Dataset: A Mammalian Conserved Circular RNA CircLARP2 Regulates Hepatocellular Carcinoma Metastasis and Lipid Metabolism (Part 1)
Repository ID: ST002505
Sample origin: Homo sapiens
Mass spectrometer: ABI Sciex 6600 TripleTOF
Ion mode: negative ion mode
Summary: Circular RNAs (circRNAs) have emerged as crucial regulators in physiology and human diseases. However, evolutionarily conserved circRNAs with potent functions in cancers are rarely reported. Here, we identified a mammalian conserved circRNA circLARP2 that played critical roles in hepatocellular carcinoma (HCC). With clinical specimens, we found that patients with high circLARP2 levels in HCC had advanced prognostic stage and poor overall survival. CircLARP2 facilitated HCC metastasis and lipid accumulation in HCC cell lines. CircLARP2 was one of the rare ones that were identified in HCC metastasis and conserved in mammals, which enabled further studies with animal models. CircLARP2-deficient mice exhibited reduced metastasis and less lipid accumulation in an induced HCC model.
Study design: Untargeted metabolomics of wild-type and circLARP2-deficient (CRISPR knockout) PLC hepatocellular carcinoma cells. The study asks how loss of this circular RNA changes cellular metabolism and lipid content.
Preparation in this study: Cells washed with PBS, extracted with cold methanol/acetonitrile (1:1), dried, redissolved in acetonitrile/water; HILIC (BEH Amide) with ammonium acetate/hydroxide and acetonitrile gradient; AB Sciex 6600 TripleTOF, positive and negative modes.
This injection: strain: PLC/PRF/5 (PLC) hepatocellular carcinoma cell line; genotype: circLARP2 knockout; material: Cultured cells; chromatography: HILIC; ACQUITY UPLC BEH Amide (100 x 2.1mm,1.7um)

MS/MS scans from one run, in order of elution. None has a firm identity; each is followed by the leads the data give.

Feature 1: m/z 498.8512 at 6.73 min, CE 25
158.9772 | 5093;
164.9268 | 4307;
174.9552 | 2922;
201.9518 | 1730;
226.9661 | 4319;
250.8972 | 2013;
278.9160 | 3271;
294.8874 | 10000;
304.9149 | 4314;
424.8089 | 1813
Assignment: Reads as inorganic or metal-containing ion. Confidence 0.80.

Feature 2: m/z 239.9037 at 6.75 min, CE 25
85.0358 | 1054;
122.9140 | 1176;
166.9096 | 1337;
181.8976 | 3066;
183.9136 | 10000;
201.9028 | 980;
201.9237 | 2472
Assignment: Reads as inorganic or metal-containing ion. Confidence 0.80.

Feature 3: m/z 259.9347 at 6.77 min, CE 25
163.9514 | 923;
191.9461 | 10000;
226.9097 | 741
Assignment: Reads as inorganic or metal-containing ion. This scan alone may not settle the call. Confidence 0.78.

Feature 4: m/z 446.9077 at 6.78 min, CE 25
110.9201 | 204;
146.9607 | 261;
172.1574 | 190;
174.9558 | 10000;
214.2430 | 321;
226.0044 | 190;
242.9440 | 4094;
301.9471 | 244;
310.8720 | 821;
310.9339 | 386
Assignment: Reads as inorganic or metal-containing ion. Confidence 0.80.

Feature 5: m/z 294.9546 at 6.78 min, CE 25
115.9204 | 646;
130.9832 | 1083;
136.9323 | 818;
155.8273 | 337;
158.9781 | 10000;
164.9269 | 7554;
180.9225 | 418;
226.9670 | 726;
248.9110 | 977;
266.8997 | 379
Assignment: Reads as inorganic or metal-containing ion. Confidence 0.80.

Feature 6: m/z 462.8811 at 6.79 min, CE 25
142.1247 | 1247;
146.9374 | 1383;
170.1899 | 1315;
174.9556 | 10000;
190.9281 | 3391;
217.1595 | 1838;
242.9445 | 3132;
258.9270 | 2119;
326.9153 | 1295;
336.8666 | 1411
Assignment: Reads as inorganic or metal-containing ion. Confidence 0.80.

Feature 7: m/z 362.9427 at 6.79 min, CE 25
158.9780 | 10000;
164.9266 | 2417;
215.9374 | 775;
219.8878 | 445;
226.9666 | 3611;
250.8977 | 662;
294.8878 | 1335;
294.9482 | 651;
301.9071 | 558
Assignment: Reads as inorganic or metal-containing ion. Confidence 0.80.

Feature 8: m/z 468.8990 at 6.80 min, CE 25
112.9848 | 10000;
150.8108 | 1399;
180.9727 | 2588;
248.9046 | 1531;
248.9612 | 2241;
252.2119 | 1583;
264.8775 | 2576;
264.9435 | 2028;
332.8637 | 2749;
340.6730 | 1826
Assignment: Reads as salt cluster ion (C7H3O10F6Na3K-). Confidence 0.67.

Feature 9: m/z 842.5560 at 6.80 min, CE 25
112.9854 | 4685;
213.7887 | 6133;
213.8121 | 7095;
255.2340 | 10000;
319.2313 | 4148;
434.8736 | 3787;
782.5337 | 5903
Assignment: Ion formula probably C45H81NO11P-. This scan alone may not settle the call. Some main peaks are unassigned, so the spectrum may be mixed. The spectrum may be mixed.

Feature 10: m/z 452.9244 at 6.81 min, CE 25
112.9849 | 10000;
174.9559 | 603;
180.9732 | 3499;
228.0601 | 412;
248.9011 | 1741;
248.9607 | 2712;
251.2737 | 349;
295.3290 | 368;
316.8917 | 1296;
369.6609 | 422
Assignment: Reads as inorganic or metal-containing ion. Confidence 0.80.

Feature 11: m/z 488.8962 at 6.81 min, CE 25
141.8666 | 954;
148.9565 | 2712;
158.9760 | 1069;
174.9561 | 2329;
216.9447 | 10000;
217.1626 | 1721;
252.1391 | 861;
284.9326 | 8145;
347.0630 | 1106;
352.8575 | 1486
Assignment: Reads as inorganic or metal-containing ion. Confidence 0.80.

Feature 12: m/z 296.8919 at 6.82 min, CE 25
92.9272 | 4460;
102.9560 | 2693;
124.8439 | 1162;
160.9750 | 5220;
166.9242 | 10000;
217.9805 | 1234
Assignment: Reads as inorganic or metal-containing ion. Confidence 0.80. The spectrum may be mixed.

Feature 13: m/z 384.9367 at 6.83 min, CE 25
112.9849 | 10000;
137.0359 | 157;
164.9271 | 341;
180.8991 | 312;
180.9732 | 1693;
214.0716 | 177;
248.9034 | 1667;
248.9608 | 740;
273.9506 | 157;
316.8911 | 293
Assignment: Reads as inorganic or metal-containing ion. Confidence 0.80.

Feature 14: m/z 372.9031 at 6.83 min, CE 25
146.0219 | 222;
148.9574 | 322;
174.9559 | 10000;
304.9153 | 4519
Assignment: Reads as inorganic or metal-containing ion. Confidence 0.65.

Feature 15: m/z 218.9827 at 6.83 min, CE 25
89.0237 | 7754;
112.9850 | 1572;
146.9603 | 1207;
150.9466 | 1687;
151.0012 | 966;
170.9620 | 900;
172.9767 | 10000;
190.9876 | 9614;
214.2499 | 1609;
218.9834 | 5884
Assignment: Reads as inorganic or metal-containing ion. Confidence 0.80.

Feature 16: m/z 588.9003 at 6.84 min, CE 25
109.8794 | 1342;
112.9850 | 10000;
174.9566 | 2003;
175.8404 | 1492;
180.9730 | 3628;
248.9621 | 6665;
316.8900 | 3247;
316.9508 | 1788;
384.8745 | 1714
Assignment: Reads as inorganic or metal-containing ion. Confidence 0.80.

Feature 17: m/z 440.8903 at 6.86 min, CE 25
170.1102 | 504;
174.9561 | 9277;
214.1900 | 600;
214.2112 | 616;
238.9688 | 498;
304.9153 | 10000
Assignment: Reads as inorganic or metal-containing ion. This scan alone may not settle the call. Confidence 0.78.

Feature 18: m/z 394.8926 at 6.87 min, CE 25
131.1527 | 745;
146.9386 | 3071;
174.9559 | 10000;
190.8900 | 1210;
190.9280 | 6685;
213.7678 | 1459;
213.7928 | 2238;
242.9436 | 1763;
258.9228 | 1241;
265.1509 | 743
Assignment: Reads as inorganic or metal-containing ion. Confidence 0.80.

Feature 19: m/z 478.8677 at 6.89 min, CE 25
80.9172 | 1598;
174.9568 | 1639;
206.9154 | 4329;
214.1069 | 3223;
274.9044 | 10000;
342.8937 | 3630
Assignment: Reads as inorganic or metal-containing ion. Confidence 0.80.

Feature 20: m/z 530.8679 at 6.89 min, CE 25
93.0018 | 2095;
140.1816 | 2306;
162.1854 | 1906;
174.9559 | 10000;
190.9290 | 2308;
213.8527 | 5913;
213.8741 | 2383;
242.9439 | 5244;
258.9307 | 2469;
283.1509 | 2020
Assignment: Reads as inorganic or metal-containing ion. Confidence 0.65.

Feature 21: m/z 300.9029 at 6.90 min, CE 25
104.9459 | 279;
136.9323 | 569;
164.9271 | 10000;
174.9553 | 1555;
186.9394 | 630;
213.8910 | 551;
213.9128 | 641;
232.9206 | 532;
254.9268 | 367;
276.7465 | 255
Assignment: Reads as inorganic or metal-containing ion. Confidence 0.80.

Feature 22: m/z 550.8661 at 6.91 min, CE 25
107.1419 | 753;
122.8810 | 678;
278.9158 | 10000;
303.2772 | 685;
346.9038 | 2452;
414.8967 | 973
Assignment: Reads as inorganic or metal-containing ion. Confidence 0.80.

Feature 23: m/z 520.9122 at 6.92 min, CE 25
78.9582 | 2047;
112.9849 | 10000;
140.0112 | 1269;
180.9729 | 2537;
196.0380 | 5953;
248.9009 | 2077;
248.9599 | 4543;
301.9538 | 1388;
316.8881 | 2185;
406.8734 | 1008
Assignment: Reads as inorganic or metal-containing ion. Confidence 0.80. The spectrum may be mixed.

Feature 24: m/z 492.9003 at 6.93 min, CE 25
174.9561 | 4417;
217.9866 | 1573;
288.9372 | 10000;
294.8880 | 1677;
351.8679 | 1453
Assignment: Reads as inorganic or metal-containing ion. Confidence 0.80.

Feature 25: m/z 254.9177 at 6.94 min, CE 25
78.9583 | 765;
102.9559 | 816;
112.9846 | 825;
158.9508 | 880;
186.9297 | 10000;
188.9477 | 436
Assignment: Reads as inorganic or metal-containing ion. Confidence 0.80. The spectrum may be mixed.

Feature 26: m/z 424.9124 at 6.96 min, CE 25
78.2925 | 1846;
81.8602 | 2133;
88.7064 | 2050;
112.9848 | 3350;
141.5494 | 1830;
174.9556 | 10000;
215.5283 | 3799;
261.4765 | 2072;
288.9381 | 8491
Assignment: Reads as inorganic or metal-containing ion. Confidence 0.80.

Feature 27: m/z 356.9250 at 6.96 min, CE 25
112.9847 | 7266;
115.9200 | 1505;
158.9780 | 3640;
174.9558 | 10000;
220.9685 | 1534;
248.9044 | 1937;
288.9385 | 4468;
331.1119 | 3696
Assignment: Reads as inorganic or metal-containing ion. Confidence 0.80.

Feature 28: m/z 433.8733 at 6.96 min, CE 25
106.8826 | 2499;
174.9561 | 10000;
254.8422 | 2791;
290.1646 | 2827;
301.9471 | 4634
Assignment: Reads as inorganic or metal-containing ion. Confidence 0.65.

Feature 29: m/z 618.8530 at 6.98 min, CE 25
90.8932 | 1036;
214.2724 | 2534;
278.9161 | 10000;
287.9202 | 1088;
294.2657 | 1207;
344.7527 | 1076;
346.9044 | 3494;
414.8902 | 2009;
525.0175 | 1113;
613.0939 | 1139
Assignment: Reads as inorganic or metal-containing ion. Confidence 0.80.

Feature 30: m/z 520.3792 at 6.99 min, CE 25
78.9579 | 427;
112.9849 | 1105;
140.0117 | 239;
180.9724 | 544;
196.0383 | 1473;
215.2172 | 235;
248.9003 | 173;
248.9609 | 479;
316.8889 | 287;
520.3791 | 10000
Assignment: Tentatively the lipid LPE O-22:1 (C27H56NO6P, [M-H]-).
